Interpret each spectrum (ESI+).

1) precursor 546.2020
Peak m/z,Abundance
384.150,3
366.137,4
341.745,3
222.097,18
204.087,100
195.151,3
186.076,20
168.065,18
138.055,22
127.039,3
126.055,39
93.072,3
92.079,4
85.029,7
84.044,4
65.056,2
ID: [M+H]+ of C20H35NO16; a weak lead is beta-Galp-(1->4)-Glcp-(1->3)-GalpNAc, CC(=O)NC1C(O)OC(CO)C(O)C1OC1OC(CO)C(OC2OC(CO)C(O)C(O)C2O)C(O)C1O or something close to it. Confidence 0.52. Retention 147 s.
Peak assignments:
- m/z 222.097 C8H16NO6+
- m/z 204.087 C8H14NO5+
- m/z 186.076 C8H12NO4+
- m/z 168.065 C8H10NO3+
- m/z 138.055 C7H8NO2+
- m/z 126.055 C6H8NO2+
- m/z 85.029 C4H5O2+
- m/z 84.044 C4H6NO+

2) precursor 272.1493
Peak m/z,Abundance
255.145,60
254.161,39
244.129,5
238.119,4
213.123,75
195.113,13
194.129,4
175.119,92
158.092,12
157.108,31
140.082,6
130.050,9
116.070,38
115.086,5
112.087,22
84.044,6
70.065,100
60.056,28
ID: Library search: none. Formula: undetermined. Low-mass fragments fit 157.108 C6H13N4O+, 140.082 C6H10N3O+, 130.050 C5H8NO3+, 116.070 C5H10NO2+, 115.086 C5H11N2O+, 112.087 C5H10N3+, 84.044 C4H6NO+, 70.065 C4H8N+. Retention 150 s.

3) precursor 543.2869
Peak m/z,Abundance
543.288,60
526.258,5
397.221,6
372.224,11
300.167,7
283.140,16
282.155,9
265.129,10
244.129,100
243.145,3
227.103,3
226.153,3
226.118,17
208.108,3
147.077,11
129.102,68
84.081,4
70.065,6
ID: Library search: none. Candidate ion formulas, none certain: C22H39N8O8+ (96% of fragment height); C20H38F3N8O6+ (100% of fragment height); C21H43N4O12+ (94% of fragment height). Top candidate: [M+H]+ of C22H38N8O8. Under C22H39N8O8+: fragments: 372.224 C16H30N5O5+, 300.167 C12H22N5O4+, 283.140 C12H19N4O4+, 244.129 C10H18N3O4+, 226.118 C10H16N3O3+, 147.077 C5H11N2O3+, 129.102 C6H13N2O+, 84.081 C5H10N+, 70.065 C4H8N+. Retention 151 s.

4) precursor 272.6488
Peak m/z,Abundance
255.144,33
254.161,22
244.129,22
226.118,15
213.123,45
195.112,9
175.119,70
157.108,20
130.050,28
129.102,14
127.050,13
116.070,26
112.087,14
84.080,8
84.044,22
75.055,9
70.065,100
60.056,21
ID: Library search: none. Formula: undetermined. Low-mass fragments fit 70.065 C4H8N+. Retention 152 s.

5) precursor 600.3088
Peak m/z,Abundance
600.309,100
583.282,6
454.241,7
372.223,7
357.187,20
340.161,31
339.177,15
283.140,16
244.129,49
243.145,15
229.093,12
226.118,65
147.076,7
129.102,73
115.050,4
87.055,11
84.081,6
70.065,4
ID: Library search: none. Candidate ion formulas, none certain: C23H46N5O13+ (100% of fragment height). Low-mass fragments fit 147.076 C5H11N2O3+, 129.102 C6H13N2O+, 115.050 C4H7N2O2+, 87.055 C3H7N2O+, 84.081 C5H10N+, 70.065 C4H8N+. Retention 153 s.

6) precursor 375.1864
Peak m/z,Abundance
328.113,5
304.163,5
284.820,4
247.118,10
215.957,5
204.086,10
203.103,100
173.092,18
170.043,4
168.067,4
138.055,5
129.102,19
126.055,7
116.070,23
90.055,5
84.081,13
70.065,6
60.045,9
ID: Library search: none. Candidate ion formulas, none certain: C15H27N4O7+ (83% of fragment height). Top candidate: [M+H]+ of C15H26N4O7. Under C15H27N4O7+: fragments: 247.118 C11H19O6+, 204.086 C8H14NO5+, 203.103 C8H15N2O4+, 173.092 C7H13N2O3+, 138.055 C7H8NO2+, 129.102 C6H13N2O+, 126.055 C6H8NO2+, 116.070 C5H10NO2+, 90.055 C3H8NO2+, 84.081 C5H10N+, 70.065 C4H8N+, 60.045 C2H6NO+. Retention 154 s.

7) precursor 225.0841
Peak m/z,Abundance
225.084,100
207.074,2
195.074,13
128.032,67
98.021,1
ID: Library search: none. Candidate ion formulas, none certain: C8H14N2NaO4+ (84% of fragment height). Mass differences fit CH2O to 195.074. Retention 155 s.

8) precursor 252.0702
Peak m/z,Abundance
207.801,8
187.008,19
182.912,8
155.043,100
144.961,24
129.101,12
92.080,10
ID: Ion formula probably C7H11N5NaO4+. Another ion of the same compound would help confirm this. Confidence 0.74. Retention 155 s.
Peak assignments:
- m/z 155.043 C4H8N2NaO3+ loss of C3H3N3O

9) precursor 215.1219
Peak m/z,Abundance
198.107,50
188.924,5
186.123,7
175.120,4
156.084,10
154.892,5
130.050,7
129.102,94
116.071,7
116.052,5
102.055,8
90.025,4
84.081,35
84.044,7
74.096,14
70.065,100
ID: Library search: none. Formula: undetermined. Low-mass fragments fit 129.102 C6H13N2O+, 84.081 C5H10N+, 84.044 C4H6NO+, 74.096 C4H12N+, 70.065 C4H8N+. Retention 157 s.

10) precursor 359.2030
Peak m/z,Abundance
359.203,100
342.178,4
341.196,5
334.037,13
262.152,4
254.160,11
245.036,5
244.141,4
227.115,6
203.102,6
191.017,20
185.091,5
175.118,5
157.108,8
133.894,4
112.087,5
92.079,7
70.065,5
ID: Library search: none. Formula: undetermined. Low-mass fragments fit 157.108 C6H13N4O+, 112.087 C5H10N3+, 70.065 C4H8N+. Retention 164 s.

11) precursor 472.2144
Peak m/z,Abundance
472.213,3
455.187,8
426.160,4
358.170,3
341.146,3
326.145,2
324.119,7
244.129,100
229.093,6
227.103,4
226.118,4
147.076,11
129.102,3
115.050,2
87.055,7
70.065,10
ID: Likely formula C18H29N7O8 ([M+H]+, ion C18H30N7O8+). Likely class: Polypeptides. Confidence 0.80. Retention 164 s.
Possible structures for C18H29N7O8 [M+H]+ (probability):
- NC(=O)CCC(NC(=O)C1CCCN1C(=O)C(CC(N)=O)NC(=O)C(N)CC(N)=O)C(=O)O (in silico), p=7%
- NCC(=O)NCC(=O)NC(CC(N)=O)C(=O)N1CCCC1C(=O)NC(CCC(N)=O)C(=O)O (in silico), p=7%
- other, p=86%
Peak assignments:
- m/z 472.213 C18H30N7O8+ (precursor)
- m/z 455.187 C18H27N6O8+ loss of NH3
- m/z 324.119 C14H18N3O6+
- m/z 244.129 C10H18N3O4+
- m/z 229.093 C8H13N4O4+
- m/z 226.118 C10H16N3O3+
- m/z 147.076 C5H11N2O3+
- m/z 87.055 C3H7N2O+
- m/z 70.065 C4H8N+

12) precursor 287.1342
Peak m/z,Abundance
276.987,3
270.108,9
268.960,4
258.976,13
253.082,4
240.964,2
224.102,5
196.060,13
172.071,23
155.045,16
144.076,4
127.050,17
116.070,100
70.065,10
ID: [M+H]+ of C11H18N4O5; a weak lead is Gly-Asn-Pro, NCC(=O)NC(CC(N)=O)C(=O)N1CCCC1C(=O)O or something close to it. Confidence 0.56. Retention 166 s.
Possible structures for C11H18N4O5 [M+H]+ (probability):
- Gly-Asn-Pro, NCC(=O)NC(CC(N)=O)C(=O)N1CCCC1C(=O)O, p=56%
- other, p=44%
Peak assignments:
- m/z 270.108 C11H16N3O5+ loss of NH3
- m/z 224.102 C10H14N3O3+ loss of CH5NO2
- m/z 196.060 C9H10NO4+ loss of C2H9N3O
- m/z 172.071 C6H10N3O3+
- m/z 155.045 C6H7N2O3+
- m/z 127.050 C5H7N2O2+
- m/z 116.070 C5H10NO2+
- m/z 70.065 C4H8N+

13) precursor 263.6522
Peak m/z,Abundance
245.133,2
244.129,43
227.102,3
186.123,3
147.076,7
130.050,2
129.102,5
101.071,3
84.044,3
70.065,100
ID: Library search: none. Formula: undetermined. Retention 173 s.

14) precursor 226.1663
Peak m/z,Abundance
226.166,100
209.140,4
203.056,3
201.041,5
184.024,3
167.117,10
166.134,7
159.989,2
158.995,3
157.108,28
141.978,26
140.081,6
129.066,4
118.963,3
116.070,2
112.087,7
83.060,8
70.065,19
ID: Ion formula probably C10H20N5O+. Confidence 0.66. Retention 179 s.
Possible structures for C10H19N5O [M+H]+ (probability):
- NC(N)=NCCCC(N)C(=O)N1C=CCC1 (in silico), p=16%
- other, p=84%
Peak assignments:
- m/z 226.166 C10H20N5O+ (precursor)
- m/z 209.140 C10H17N4O+ loss of NH3
- m/z 167.117 C9H15N2O+ loss of CH5N3
- m/z 166.134 C9H16N3+ loss of CH4N2O
- m/z 157.108 C6H13N4O+ loss of C4H7N
- m/z 140.081 C6H10N3O+ loss of C4H10N2
- m/z 112.087 C5H10N3+
- m/z 83.060 C4H7N2+
- m/z 70.065 C4H8N+

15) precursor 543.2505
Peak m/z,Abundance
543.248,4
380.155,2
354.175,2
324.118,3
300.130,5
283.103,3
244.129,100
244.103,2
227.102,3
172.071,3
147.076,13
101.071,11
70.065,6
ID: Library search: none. Candidate ion formulas, none certain: C21H35N8O9+ (94% of fragment height); C20H38F2N6O7P+ (97% of fragment height); C20H39N4O13+ (87% of fragment height). Top candidate: [M+H]+ of C21H34N8O9. Under C21H35N8O9+: assigned ions: 244.129 C10H18N3O4+, 147.076 C5H11N2O3+, 101.071 C4H9N2O+, 70.065 C4H8N+. Retention 233 s.

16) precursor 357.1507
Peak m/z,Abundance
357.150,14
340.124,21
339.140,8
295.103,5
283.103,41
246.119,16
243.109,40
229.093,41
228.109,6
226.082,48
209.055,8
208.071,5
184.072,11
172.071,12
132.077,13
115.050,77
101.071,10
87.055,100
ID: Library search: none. Candidate ion formulas, none certain: C13H21N6O6+ (100% of fragment height). Top candidate: [M+H]+ of C13H20N6O6. Under C13H21N6O6+: main product ions: 340.124 C13H18N5O6+, 339.140 C13H19N6O5+, 295.103 C12H15N4O5+, 283.103 C11H15N4O5+, 246.119 C8H16N5O4+, 243.109 C9H15N4O4+, 229.093 C8H13N4O4+, 228.109 C8H14N5O3+, 226.082 C9H12N3O4+, 209.055 C9H9N2O4+, 208.071 C9H10N3O3+, 184.072 C7H10N3O3+, 172.071 C6H10N3O3+, 132.077 C4H10N3O2+, 115.050 C4H7N2O2+, 101.071 C4H9N2O+, 87.055 C3H7N2O+. Mass differences fit NH3 to 340.124. Retention 241 s.

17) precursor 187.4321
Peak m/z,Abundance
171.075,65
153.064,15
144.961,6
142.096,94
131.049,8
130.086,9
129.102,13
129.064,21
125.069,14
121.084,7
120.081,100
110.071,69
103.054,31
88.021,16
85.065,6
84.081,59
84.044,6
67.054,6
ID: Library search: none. Formula: undetermined. Retention 250 s.

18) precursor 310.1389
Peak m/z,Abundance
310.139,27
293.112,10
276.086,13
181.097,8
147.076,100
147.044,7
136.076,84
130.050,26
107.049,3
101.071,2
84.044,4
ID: Likely tyrosylglutamine, NC(=O)CCC(NC(=O)C(N)Cc1ccc(O)cc1)C(=O)O or a close isomer (C14H19N3O5, [M+H]+). Likely class: Carboxylic acids and derivatives. Confidence 0.77. Retention 254 s.
Possible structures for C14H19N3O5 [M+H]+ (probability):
- tyrosylglutamine, NC(=O)CCC(NC(=O)C(N)Cc1ccc(O)cc1)C(=O)O, p=77%
- other, p=23%
Peak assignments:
- m/z 310.139 C14H20N3O5+ (precursor)
- m/z 293.112 C14H17N2O5+ loss of NH3
- m/z 181.097 C9H13N2O2+
- m/z 147.076 C5H11N2O3+
- m/z 147.044 C9H7O2+
- m/z 136.076 C8H10NO+
- m/z 130.050 C5H8NO3+
- m/z 84.044 C4H6NO+

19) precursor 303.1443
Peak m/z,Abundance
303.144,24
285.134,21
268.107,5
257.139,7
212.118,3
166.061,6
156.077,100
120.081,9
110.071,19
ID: [M+H]+ of C15H18N4O3; a weak lead is Phe-his, NC(Cc1ccccc1)C(=O)NC(Cc1cnc[nH]1)C(=O)O or something close to it. Confidence 0.58. Retention 254 s.
Possible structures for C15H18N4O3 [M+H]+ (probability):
- Phe-his, NC(Cc1ccccc1)C(=O)NC(Cc1cnc[nH]1)C(=O)O, p=58%
- NC(Cc1ccccc1)C(=O)C(c1cnc[nH]1)C(N)C(=O)O, p=5%
- other, p=37%
Peak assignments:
- m/z 303.144 C15H19N4O3+ (precursor)
- m/z 285.134 C15H17N4O2+ loss of H2O
- m/z 268.107 C15H14N3O2+ loss of H2O + NH3
- m/z 257.139 C14H17N4O+ loss of CH2O2
- m/z 166.061 C7H8N3O2+
- m/z 156.077 C6H10N3O2+
- m/z 120.081 C8H10N+
- m/z 110.071 C5H8N3+

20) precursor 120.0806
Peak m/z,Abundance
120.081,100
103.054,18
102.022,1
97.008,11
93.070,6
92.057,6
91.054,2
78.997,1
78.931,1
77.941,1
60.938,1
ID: Ion formula probably C8H10N+. A better scan would help confirm this. Confidence 0.87. Retention 257 s.
Peak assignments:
- m/z 120.081 C8H10N+ (precursor)
- m/z 103.054 C8H7+ loss of NH3
- m/z 93.070 C7H9+ loss of HCN
- m/z 91.054 C7H7+ loss of CH3N

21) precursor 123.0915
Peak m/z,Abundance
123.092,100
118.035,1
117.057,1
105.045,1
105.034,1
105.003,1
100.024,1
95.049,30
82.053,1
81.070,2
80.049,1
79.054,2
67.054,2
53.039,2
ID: Likely formula C7H10N2 ([M+H]+, ion C7H11N2+). Retention 265 s.

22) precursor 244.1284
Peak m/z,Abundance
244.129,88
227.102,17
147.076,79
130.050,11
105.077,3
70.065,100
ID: [M+H]+ of C10H17N3O4; a weak lead is Pro-Gln, NC(=O)CCC(NC(=O)C1CCCN1)C(=O)O or something close to it. Confidence 0.56. Retention 268 s.
Possible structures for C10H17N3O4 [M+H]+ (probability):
- Pro-Gln, NC(=O)CCC(NC(=O)C1CCCN1)C(=O)O, p=56%
- other, p=44%
Peak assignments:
- m/z 244.129 C10H18N3O4+ (precursor)
- m/z 227.102 C10H15N2O4+ loss of NH3
- m/z 147.076 C5H11N2O3+ loss of C5H7NO
- m/z 130.050 C5H8NO3+
- m/z 70.065 C4H8N+

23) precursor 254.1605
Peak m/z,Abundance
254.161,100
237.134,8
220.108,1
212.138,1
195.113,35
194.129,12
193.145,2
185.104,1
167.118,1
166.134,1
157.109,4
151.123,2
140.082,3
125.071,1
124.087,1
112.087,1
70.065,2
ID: [M+H]+ of C11H19N5O2; a weak lead is Verpacamide A, NC(N)=NCCCC1NC(=O)C2CCCN2C1=O or something close to it. Likely class: Carboxylic acids and derivatives. Confidence 0.58. Retention 273 s.
Possible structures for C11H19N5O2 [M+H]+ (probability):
- Verpacamide A, NC(N)=NCCCC1NC(=O)C2CCCN2C1=O, p=58%
- other, p=42%
Peak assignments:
- m/z 254.161 C11H20N5O2+ (precursor)
- m/z 237.134 C11H17N4O2+ loss of NH3
- m/z 195.113 C10H15N2O2+ loss of CH5N3
- m/z 194.129 C10H16N3O+ loss of CH4N2O
- m/z 193.145 C10H17N4+ loss of CH3NO2
- m/z 157.109 C6H13N4O+ loss of C5H7NO
- m/z 151.123 C9H15N2+
- m/z 140.082 C6H10N3O+
- m/z 70.065 C4H8N+

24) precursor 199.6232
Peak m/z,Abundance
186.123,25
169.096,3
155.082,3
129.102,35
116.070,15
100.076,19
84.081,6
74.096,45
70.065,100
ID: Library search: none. Formula: undetermined. Retention 287 s.

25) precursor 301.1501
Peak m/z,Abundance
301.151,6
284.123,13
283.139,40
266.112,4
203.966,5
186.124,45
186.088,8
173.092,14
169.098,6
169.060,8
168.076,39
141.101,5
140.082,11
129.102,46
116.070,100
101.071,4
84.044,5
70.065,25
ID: [M+H]+ of C12H20N4O5; a weak lead is Gln-Gly-Pro, NC(=O)CCC(N)C(=O)NCC(=O)N1CCCC1C(=O)O or something close to it. Likely class: Polypeptides. Confidence 0.52. Retention 298 s.
Possible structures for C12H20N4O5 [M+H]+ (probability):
- Gln-Gly-Pro, NC(=O)CCC(N)C(=O)NCC(=O)N1CCCC1C(=O)O, p=39%
- other, p=61%
Peak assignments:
- m/z 301.151 C12H21N4O5+ (precursor)
- m/z 284.123 C12H18N3O5+ loss of NH3
- m/z 283.139 C12H19N4O4+ loss of H2O
- m/z 186.124 C8H16N3O2+
- m/z 186.088 C7H12N3O3+
- m/z 173.092 C7H13N2O3+
- m/z 169.060 C7H9N2O3+
- m/z 168.076 C7H10N3O2+
- m/z 141.101 C7H13N2O+
- m/z 140.082 C6H10N3O+
- m/z 129.102 C6H13N2O+
- m/z 116.070 C5H10NO2+
- m/z 101.071 C4H9N2O+
- m/z 84.044 C4H6NO+
- m/z 70.065 C4H8N+

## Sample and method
Sample origin: Homo sapiens
This injection: material: saliva; method: LC-MS/MS positive, data-dependent MS2 setting IE0
Dataset: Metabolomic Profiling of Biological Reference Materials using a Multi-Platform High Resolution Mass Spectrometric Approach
